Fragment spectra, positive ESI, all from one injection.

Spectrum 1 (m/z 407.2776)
159.1150=198, 173.1319=173 [C13H17+], 179.1050=217 [C11H15O2+], 253.1931=179, 329.2478=159
353.2459=562 [C24H33O2+ loss of 3 H2O], 371.2580=632, 389.2673=1000 [C24H37O4+ loss of H2O], 390.2693=175, 407.2776=832 [precursor]
Best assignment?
[M+H]+ of C24H38O5; probably 3-alpha-7-beta-12-keto, CC(CCC(=O)O)C1CCC2C3C(O)CC4CC(O)CCC4(C)C3CC(=O)C12C or a near isomer. Class: Steroids and steroid derivatives. Estimated probability 0.72. Elutes at 224 s.
Ranked candidates for C24H38O5 [M+H]+: 3-alpha-7-beta-12-keto, CC(CCC(=O)O)C1CCC2C3C(O)CC4CC(O)CCC4(C)C3CC(=O)C12C: 11%; CC(CCC(=O)O)C1CCC2C3C(=O)CC4CC(O)CCC4(C)C3C(O)CC12C: 9%; 3alpha,12beta-Dihydroxy-11-oxo-5beta-cholan-24-oic Acid, CC(CCC(=O)O)C1CCC2C3CCC4CC(O)CCC4(C)C3C(=O)C(O)C12C: 8%; CC(CCC(=O)O)C1CC(=O)C2C3CCC4CC(O)CCC4(C)C3CC(O)C12C: 3%; none of these: 69%

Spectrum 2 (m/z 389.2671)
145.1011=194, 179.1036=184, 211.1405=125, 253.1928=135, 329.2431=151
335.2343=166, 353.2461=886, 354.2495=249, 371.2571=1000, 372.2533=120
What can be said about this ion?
Neutral losses: 2 H2O to 353.2461, 3 H2O to 335.2343. Ranked ion formulas (unconfirmed): C24H37O4+ 0.95. Under C24H37O4+: fragment formulas: 371.2571 C24H35O3+, 353.2461 C24H33O2+, 335.2343 C24H31O+, 253.1928 C19H25+, 145.1011 C11H13+. Elutes at 225 s.

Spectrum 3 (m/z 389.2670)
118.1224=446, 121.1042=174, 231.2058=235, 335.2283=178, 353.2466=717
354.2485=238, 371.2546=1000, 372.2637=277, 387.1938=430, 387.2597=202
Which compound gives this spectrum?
Composition C24H37O4+; not identified further. Elutes at 226 s.

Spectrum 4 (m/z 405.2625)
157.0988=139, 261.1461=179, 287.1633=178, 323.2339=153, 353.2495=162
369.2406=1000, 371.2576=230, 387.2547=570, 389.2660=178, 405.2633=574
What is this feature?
Composition C24H37O5+; not identified further. A better scan would help confirm this. Elutes at 231 s.

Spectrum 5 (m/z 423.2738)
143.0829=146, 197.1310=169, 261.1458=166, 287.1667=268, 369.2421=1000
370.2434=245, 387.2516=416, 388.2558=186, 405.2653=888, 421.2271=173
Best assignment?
C24H39O6+; most likely C24H38O6 as [M+H]+. No structure assigned. Elutes at 231 s.

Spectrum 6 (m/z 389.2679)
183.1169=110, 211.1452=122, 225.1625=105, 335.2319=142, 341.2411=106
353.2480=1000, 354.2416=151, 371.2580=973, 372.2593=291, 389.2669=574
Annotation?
Composition C24H37O4+; not identified further. A better scan would help confirm this. Elutes at 234 s.

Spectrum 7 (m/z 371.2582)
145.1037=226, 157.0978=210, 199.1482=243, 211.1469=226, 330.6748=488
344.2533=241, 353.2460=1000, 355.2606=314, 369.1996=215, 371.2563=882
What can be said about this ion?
Tentative composition C24H35O3+. May be an in-source fragment. Some main peaks are unassigned, so the spectrum may be mixed. Elutes at 234 s.

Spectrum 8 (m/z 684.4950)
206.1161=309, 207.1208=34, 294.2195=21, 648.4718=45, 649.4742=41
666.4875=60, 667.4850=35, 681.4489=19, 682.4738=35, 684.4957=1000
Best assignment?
Neutral losses: 2 H2O to 648.4718. Ranked ion formulas (unconfirmed): C36H72NNaO7P+ 0.42. Elutes at 235 s.

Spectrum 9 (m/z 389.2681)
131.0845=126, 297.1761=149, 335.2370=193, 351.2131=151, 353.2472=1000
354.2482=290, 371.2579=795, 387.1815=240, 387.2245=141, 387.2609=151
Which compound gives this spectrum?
C24H37O4+; most likely C24H36O4 as [M+H]+. No structure assigned. Elutes at 235 s.

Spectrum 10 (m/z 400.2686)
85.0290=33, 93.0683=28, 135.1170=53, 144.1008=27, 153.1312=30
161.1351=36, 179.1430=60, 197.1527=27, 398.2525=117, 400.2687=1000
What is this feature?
Tentative composition C21H38NO6+. Elutes at 236 s.

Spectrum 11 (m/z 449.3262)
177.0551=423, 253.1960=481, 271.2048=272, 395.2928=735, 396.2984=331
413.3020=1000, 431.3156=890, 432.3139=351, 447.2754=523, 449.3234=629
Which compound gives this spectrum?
Tentative composition C27H45O5+. Elutes at 236 s.

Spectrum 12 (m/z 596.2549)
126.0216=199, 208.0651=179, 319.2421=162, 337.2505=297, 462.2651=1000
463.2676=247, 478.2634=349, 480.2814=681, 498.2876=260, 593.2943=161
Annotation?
Composition C26H46NO10S2+; not identified further. A better scan would help confirm this. Elutes at 236 s.

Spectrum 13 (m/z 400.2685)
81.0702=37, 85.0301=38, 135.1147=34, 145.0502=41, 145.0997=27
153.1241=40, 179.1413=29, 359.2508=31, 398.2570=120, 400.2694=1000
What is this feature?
Tentative composition C21H38NO6+. A better scan would help confirm this. Elutes at 237 s.

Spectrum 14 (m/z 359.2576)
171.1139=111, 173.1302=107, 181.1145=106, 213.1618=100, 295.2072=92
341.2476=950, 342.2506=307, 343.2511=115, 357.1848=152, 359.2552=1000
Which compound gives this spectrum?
Composition C23H35O3+; not identified further. Elutes at 239 s.

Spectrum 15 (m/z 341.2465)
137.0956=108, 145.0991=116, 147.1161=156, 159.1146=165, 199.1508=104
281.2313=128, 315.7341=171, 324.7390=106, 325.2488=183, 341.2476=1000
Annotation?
Tentative composition C23H33O2+. Elutes at 241 s.

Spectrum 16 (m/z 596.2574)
126.0211=239 [C2H8NO3S+], 199.1481=154 [C15H19+], 337.2510=346 [C24H33O+], 462.2659=1000 [C22H40NO9+], 463.2691=329
480.2753=494, 481.2795=183, 498.2841=419 [C26H44NO6S+ loss of H2O4S], 501.4059=179, 594.4485=375
Annotation?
Tentatively 3-Sulfocholyltaurine, CC(CCC(=O)NCCS(=O)(=O)O)C1CCC2C3C(O)CC4CC(OS(=O)(=O)O)CCC4(C)C3CC(O)C12C or a related isomer (C26H45NO10S2, [M+H]+). Class: Steroids and steroid derivatives. Estimated probability 0.51. Elutes at 242 s.
Ranked candidates for C26H45NO10S2 [M+H]+: 3-Sulfocholyltaurine, CC(CCC(=O)NCCS(=O)(=O)O)C1CCC2C3C(O)CC4CC(OS(=O)(=O)O)CCC4(C)C3CC(O)C12C: 29%; CC(CCC(=O)NCCS(=O)(=O)O)C1CCC2C3C(OS(=O)(=O)O)CC4CC(O)CCC4(C)C3CC(O)C12C: 7%; CC(CCC(=O)NCCS(=O)(=O)O)C1CCC2C3C(OS(=O)(=O)O)C(O)C4CC(O)CCC4(C)C3CCC12C: 3%; none of these: 61%

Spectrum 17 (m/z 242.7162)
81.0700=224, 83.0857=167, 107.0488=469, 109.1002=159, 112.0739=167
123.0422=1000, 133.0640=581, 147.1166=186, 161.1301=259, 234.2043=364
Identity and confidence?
Not annotated. Elutes at 242 s.

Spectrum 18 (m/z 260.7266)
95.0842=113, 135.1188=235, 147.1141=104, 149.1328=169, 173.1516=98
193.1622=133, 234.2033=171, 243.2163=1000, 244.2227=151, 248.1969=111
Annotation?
Unknown. Elutes at 242 s.

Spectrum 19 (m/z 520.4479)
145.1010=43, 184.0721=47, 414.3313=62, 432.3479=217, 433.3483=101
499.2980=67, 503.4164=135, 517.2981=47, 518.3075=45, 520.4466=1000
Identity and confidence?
Fragments with one fitting formula: 145.1010 C11H13+. Elutes at 243 s.

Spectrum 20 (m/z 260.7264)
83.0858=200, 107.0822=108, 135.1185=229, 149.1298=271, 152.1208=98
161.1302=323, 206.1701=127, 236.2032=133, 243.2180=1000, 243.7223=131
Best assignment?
Unassigned. Elutes at 244 s.

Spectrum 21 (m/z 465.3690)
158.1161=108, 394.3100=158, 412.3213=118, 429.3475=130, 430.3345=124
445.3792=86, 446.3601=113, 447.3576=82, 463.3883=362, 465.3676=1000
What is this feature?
Tentative composition C27H49N2O4+. A better scan would help confirm this. Elutes at 244 s.

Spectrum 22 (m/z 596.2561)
126.0183=209 [C5H4NO3+], 199.1490=210, 227.1375=197, 337.2535=248 [C21H37OS+], 462.2682=1000
463.2621=289, 480.2774=538, 498.2921=441, 593.3354=237, 594.4397=189
What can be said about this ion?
Composition C26H46NO10S2+; not identified further. Class: Steroids and steroid derivatives. A better scan would help confirm this. Estimated probability 0.93. Elutes at 244 s.
Ranked candidates for C26H45NO10S2 [M+H]+: 3-Sulfocholyltaurine, CC(CCC(=O)NCCS(=O)(=O)O)C1CCC2C3C(O)CC4CC(OS(=O)(=O)O)CCC4(C)C3CC(O)C12C: 16%; CC(CCC(=O)NCCS(=O)(=O)O)C1CCC2C3C(OS(=O)(=O)O)C(O)C4CC(O)CCC4(C)C3CCC12C: 3%; CC(CCC(=O)NCCS(=O)(=O)O)C1CCC2C3C(OS(=O)(=O)O)CC4CC(O)CCC4(C)C3CC(O)C12C: 3%; none of these: 78%

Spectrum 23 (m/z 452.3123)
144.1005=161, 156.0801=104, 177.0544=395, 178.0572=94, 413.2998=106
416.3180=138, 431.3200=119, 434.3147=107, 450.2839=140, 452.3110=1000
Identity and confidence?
Tentative composition C24H42N3O5+. A better scan would help confirm this. Elutes at 244 s.

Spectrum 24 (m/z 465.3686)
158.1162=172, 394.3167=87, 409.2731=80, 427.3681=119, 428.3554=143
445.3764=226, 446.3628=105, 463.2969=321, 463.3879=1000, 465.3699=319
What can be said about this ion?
Tentative composition C27H49N2O4+. A better scan would help confirm this. Some main peaks are unassigned, so the spectrum may be mixed. Elutes at 245 s.

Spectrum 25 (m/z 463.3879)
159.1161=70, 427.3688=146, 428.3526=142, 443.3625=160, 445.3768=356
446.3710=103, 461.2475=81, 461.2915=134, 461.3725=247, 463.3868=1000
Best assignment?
Tentative composition C28H51N2O3+. Elutes at 247 s.

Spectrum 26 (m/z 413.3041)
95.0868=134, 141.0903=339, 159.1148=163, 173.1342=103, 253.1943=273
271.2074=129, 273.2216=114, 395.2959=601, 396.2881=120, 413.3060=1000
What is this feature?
Fragments with one fitting formula: 141.0903 C8H13O2+. Elutes at 253 s.

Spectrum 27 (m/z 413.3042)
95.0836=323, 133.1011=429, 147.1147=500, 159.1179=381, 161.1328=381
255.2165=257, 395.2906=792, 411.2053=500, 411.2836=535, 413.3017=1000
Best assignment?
C27H41O3+; most likely C27H40O3 as [M+H]+. No structure assigned. Some main peaks are unassigned, so the spectrum may be mixed. Elutes at 255 s.

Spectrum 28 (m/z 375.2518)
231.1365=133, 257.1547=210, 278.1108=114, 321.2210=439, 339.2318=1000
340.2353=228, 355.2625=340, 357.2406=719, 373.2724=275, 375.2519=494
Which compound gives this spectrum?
Composition C23H35O4+; not identified further. Elutes at 256 s.

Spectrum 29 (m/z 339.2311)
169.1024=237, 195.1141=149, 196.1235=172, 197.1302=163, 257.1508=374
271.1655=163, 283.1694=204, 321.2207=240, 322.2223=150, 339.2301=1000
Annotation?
Tentative composition C23H31O2+. Elutes at 257 s.

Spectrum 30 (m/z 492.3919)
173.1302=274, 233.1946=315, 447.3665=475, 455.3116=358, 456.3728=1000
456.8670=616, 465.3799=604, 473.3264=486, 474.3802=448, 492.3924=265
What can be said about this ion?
Neutral losses: H2O to 474.3802, HCN to 465.3799. Elutes at 257 s.

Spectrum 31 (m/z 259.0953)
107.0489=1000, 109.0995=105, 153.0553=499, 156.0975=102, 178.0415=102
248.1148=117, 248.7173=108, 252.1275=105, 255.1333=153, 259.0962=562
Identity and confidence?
Tentative composition C15H15O4+. Elutes at 258 s.

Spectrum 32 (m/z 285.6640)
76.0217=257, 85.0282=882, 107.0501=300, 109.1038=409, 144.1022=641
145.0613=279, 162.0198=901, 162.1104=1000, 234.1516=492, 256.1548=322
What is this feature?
Fragments with one fitting formula: 85.0282 C4H5O2+. Elutes at 259 s.

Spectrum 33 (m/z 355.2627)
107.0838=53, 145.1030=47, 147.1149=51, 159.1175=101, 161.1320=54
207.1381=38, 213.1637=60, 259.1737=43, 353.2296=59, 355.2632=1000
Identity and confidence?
Composition C24H35O2+; not identified further. Elutes at 260 s.

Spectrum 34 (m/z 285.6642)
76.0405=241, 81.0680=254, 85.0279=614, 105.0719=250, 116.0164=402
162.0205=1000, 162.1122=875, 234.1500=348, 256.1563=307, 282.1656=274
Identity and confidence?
Fragments with one fitting formula: 85.0279 C4H5O2+. Elutes at 261 s.

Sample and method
Sample origin: Mus musculus
Instrument: maXis
This injection: material: feces; treatment: saline, Streptococcus
Dataset: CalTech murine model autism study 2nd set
